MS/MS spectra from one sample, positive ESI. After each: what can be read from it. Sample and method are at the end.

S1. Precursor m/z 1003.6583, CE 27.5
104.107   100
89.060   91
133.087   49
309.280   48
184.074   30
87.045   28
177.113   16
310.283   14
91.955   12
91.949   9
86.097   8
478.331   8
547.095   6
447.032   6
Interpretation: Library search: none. No formula scored well. Small ions: 104.107 C5H14NO+, 89.060 C4H9O2+, 87.045 C4H7O2+, 86.097 C5H12N+. Commonly read as 104.107 (choline), 89.060 (polyethylene glycol unit), though other structures fit. Eluted at 3.2 min.

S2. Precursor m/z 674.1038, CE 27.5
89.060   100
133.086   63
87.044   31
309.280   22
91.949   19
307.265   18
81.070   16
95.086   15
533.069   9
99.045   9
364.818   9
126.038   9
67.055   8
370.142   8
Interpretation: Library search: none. No formula scored well. Small ions: 99.045 C5H7O2+, 95.086 C7H11+, 89.060 C4H9O2+, 87.044 C4H7O2+, 81.070 C6H9+, 67.055 C5H7+. Commonly read as 89.060 (polyethylene glycol unit), though other structures fit. Eluted at 3.1 min.

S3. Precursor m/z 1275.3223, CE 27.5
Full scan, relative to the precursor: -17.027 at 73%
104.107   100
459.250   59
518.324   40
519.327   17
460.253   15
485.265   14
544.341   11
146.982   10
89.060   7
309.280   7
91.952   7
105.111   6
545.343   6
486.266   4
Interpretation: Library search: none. No formula scored well. Small ions: 104.107 C5H14NO+, 89.060 C4H9O2+. Commonly read as 104.107 (choline), though other structures fit. Eluted at 3.2 min.

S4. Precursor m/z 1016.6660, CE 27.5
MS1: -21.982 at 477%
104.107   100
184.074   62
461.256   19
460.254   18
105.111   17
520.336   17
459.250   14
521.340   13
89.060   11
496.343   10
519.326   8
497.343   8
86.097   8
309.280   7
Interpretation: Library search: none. No formula scored well. Small ions: 104.107 C5H14NO+, 89.060 C4H9O2+, 86.097 C5H12N+. Commonly read as 104.107 (choline), though other structures fit. Eluted at 3.1 min.

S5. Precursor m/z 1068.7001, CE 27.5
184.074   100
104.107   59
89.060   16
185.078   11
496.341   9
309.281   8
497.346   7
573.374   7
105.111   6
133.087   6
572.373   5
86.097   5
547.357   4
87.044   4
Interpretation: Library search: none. No formula scored well. Small ions: 104.107 C5H14NO+, 89.060 C4H9O2+, 86.097 C5H12N+. Commonly read as 104.107 (choline), 89.060 (polyethylene glycol unit), though other structures fit. Eluted at 3.2 min.

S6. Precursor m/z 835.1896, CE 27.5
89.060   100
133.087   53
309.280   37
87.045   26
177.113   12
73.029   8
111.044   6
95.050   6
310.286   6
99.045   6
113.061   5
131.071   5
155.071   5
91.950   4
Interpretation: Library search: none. No formula scored well. Small ions: 99.045 C5H7O2+, 89.060 C4H9O2+, 87.045 C4H7O2+, 73.029 C3H5O2+. Commonly read as 89.060 (polyethylene glycol unit), though other structures fit. Eluted at 3.0 min.

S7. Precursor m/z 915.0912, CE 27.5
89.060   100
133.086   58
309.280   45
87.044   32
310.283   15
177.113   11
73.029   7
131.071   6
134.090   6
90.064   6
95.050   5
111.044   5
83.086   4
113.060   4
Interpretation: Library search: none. No formula scored well. Small ions: 89.060 C4H9O2+, 87.044 C4H7O2+, 73.029 C3H5O2+. Commonly read as 89.060 (polyethylene glycol unit), though other structures fit. The spectrum may be mixed. Eluted at 3.1 min.

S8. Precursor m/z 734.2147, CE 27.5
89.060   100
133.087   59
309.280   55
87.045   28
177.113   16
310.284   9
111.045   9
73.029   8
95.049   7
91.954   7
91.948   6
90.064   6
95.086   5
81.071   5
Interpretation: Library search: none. No formula scored well. Small ions: 95.086 C7H11+, 89.060 C4H9O2+, 87.045 C4H7O2+, 73.029 C3H5O2+. Commonly read as 89.060 (polyethylene glycol unit), though other structures fit. Eluted at 3.1 min.

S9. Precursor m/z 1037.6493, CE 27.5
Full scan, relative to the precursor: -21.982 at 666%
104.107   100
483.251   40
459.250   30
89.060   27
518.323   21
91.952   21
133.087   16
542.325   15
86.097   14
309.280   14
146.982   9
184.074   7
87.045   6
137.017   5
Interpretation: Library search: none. No formula scored well. Small ions: 133.087 C6H13O3+, 104.107 C5H14NO+, 89.060 C4H9O2+, 87.045 C4H7O2+, 86.097 C5H12N+. Commonly read as 133.087 (polyethylene glycol unit), 104.107 (choline), 89.060 (polyethylene glycol unit), though other structures fit. Eluted at 3.1 min.

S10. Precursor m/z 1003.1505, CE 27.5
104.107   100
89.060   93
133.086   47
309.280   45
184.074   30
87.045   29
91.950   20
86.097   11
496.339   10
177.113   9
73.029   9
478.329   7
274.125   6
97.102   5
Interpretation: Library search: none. No formula scored well. Small ions: 104.107 C5H14NO+, 97.102 C7H13+, 89.060 C4H9O2+, 87.045 C4H7O2+, 86.097 C5H12N+, 73.029 C3H5O2+. Commonly read as 104.107 (choline), 89.060 (polyethylene glycol unit), though other structures fit. Eluted at 3.1 min.

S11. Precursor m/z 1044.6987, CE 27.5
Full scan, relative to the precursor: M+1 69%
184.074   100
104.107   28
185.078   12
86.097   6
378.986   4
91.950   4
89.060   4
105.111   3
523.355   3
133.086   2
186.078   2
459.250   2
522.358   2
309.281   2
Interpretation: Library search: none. No formula scored well. Small ions: 104.107 C5H14NO+, 86.097 C5H12N+. Commonly read as 104.107 (choline), though other structures fit. Eluted at 3.1 min.

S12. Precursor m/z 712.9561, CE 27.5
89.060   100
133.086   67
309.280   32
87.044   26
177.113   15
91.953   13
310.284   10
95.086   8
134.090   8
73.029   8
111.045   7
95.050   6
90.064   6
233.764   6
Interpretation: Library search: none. No formula scored well. Small ions: 111.045 C6H7O2+, 95.086 C7H11+, 89.060 C4H9O2+, 87.044 C4H7O2+, 73.029 C3H5O2+. Commonly read as 89.060 (polyethylene glycol unit), though other structures fit. Eluted at 3.1 min.

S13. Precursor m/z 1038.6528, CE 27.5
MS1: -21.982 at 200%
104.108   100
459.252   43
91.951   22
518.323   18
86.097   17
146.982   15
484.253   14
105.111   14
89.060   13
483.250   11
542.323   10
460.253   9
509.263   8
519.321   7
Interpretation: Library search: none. No formula scored well. Small ions: 104.108 C5H14NO+, 89.060 C4H9O2+, 86.097 C5H12N+. Commonly read as 104.108 (choline), 86.097 (leucine or isoleucine immonium), though other structures fit. Eluted at 3.1 min.

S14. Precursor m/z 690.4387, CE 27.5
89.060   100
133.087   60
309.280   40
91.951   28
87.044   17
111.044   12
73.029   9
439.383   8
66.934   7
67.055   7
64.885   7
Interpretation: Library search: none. Tentative formulas, best first: C33H65NNaO12+ (score 0.15, explains 79%). Small ions: 89.060 C4H9O2+, 87.044 C4H7O2+, 73.029 C3H5O2+, 67.055 C5H7+. Commonly read as 89.060 (polyethylene glycol unit), though other structures fit. Eluted at 3.1 min.

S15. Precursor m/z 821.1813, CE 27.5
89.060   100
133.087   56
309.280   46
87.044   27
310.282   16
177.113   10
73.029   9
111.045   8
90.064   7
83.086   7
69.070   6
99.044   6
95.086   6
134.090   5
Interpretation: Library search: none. No formula scored well. Small ions: 95.086 C7H11+, 89.060 C4H9O2+, 87.044 C4H7O2+, 83.086 C6H11+, 73.029 C3H5O2+, 69.070 C5H9+. Commonly read as 89.060 (polyethylene glycol unit), though other structures fit. Eluted at 3.2 min.

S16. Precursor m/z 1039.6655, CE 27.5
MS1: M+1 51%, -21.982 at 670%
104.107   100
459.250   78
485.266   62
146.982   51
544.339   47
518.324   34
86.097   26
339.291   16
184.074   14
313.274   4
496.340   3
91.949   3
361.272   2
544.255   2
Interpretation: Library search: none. No formula scored well. Small ions: 104.107 C5H14NO+, 86.097 C5H12N+. Commonly read as 104.107 (choline), though other structures fit. Eluted at 3.1 min.

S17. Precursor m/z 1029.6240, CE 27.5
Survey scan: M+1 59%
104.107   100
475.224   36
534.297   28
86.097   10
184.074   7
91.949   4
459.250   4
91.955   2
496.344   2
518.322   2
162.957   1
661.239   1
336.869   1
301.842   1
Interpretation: Tentative composition C48H100KN2O14P2+. Another ion of the same compound would help confirm this. Eluted at 3.1 min.
Peaks: 86.097: C5H12N+; 104.107: C5H14NO+

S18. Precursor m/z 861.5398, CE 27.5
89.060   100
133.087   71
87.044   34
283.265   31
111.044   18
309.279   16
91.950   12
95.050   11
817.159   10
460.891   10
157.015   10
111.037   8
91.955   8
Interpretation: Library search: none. No formula scored well. Small ions: 89.060 C4H9O2+, 87.044 C4H7O2+. Commonly read as 89.060 (polyethylene glycol unit), though other structures fit. Eluted at 3.2 min.

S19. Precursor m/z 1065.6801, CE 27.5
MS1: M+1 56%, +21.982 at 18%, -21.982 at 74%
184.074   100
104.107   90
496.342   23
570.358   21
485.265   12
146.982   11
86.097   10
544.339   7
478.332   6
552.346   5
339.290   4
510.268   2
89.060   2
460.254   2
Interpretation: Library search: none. No formula scored well. Small ions: 104.107 C5H14NO+, 86.097 C5H12N+. Commonly read as 104.107 (choline), though other structures fit. Eluted at 3.0 min.

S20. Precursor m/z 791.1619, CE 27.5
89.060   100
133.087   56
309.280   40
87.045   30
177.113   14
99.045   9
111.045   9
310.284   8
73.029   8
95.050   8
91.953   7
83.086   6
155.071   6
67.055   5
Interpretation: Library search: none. No formula scored well. Small ions: 111.045 C6H7O2+, 89.060 C4H9O2+, 87.045 C4H7O2+, 83.086 C6H11+, 73.029 C3H5O2+, 67.055 C5H7+. Commonly read as 89.060 (polyethylene glycol unit), though other structures fit. Eluted at 3.1 min.

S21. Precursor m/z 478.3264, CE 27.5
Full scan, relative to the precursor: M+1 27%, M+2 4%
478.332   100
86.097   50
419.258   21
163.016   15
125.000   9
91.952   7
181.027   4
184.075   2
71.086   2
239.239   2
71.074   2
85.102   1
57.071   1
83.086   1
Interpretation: Likely the lipid LPC 16:0 (C24H50NO7P, [M+H-H2O]+). Eluted at 3.2 min.
Peaks: 71.086: C5H11+; 86.097: C5H12N+; 125.000: C2H6O4P+; 163.016: C5H8O4P+; 181.027: C5H10O5P+; 184.075: C5H15NO4P+; 419.258: C21H40O6P+ (loss of C3H9N); 478.332: C24H49NO6P+ (precursor)

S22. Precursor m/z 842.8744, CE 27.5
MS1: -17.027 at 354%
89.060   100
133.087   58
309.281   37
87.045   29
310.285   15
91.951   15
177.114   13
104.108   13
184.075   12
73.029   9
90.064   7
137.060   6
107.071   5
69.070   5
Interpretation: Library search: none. No formula scored well. Small ions: 107.071 C4H11O3+, 104.108 C5H14NO+, 89.060 C4H9O2+, 87.045 C4H7O2+, 73.029 C3H5O2+, 69.070 C5H9+. Commonly read as 89.060 (polyethylene glycol unit), though other structures fit. Eluted at 3.1 min.

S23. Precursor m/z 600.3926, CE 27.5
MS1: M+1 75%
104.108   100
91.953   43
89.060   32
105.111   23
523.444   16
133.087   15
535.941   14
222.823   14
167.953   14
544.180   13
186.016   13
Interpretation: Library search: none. No formula scored well. Small ions: 104.108 C5H14NO+, 89.060 C4H9O2+. Commonly read as 104.108 (choline), 89.060 (polyethylene glycol unit), though other structures fit. Eluted at 3.1 min.

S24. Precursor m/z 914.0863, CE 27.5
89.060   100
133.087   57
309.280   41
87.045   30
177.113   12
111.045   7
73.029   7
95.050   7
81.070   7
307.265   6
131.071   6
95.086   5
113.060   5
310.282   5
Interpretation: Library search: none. No formula scored well. Small ions: 95.086 C7H11+, 89.060 C4H9O2+, 87.045 C4H7O2+, 81.070 C6H9+, 73.029 C3H5O2+. Commonly read as 89.060 (polyethylene glycol unit), though other structures fit. The spectrum may be mixed. Eluted at 3.0 min.

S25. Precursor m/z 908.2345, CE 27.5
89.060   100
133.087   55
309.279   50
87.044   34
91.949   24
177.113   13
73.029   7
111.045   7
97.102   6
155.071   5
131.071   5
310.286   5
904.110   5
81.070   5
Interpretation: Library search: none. No formula scored well. Small ions: 155.071 C8H11O3+, 97.102 C7H13+, 89.060 C4H9O2+, 87.044 C4H7O2+, 73.029 C3H5O2+. Commonly read as 89.060 (polyethylene glycol unit), though other structures fit. Eluted at 3.1 min.

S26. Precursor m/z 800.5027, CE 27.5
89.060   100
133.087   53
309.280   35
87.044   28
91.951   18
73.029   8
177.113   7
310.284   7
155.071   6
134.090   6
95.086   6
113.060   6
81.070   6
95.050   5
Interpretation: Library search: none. No formula scored well. Small ions: 95.086 C7H11+, 89.060 C4H9O2+, 87.044 C4H7O2+, 81.070 C6H9+, 73.029 C3H5O2+. Commonly read as 89.060 (polyethylene glycol unit), though other structures fit. Eluted at 3.1 min.

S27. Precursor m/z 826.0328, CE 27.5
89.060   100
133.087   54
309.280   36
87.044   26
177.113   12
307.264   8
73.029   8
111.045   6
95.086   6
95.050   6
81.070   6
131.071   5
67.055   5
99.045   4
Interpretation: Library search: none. No formula scored well. Small ions: 95.086 C7H11+, 89.060 C4H9O2+, 87.044 C4H7O2+, 81.070 C6H9+, 73.029 C3H5O2+. Commonly read as 89.060 (polyethylene glycol unit), though other structures fit. The spectrum may be mixed. Eluted at 3.1 min.

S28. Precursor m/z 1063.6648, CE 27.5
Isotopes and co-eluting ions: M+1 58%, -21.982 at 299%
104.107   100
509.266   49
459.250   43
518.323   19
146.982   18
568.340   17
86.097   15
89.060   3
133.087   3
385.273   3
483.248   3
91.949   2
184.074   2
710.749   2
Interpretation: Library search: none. No formula scored well. Small ions: 104.107 C5H14NO+, 86.097 C5H12N+. Commonly read as 104.107 (choline), though other structures fit. Eluted at 3.0 min.

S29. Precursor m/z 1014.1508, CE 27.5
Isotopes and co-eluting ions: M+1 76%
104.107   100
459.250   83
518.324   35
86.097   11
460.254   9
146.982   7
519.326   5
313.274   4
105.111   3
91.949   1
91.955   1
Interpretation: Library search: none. No formula scored well. Small ions: 104.107 C5H14NO+, 86.097 C5H12N+. Commonly read as 104.107 (choline), though other structures fit. Eluted at 3.1 min.

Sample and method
MS platform: Thermo Q Exactive Orbitrap
Run type: pooled QC
Sample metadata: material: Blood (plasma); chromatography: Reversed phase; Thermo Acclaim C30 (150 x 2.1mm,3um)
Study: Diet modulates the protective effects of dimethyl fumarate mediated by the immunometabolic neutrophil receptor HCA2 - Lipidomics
